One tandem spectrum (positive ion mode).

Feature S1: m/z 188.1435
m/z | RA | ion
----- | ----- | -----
68.9974 | 4 | 
70.0291 | 4 | 
91.0543 | 4 | 
103.0542 | 15 | C8H7+ loss of C5H11N
104.0496 | 2 | 
114.0339 | 9 | 
118.0651 | 42 | C8H8N+ loss of C5H10
120.0808 | 100 | C8H10N+ loss of C5H8
128.0494 | 2 | 
142.0291 | 2 | 
146.0600 | 26 | 
160.0752 | 3 | 
161.0710 | 8 | 
170.0599 | 5 | 
188.1439 | 7 | C13H18N+ (precursor)
Identity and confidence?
C13H18N+; most likely C13H17N as [M+H]+. No structure assigned. Retention time: 2.6 min.

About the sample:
Source given for the study: environmental samples
Acquired on: Q Exactive
Study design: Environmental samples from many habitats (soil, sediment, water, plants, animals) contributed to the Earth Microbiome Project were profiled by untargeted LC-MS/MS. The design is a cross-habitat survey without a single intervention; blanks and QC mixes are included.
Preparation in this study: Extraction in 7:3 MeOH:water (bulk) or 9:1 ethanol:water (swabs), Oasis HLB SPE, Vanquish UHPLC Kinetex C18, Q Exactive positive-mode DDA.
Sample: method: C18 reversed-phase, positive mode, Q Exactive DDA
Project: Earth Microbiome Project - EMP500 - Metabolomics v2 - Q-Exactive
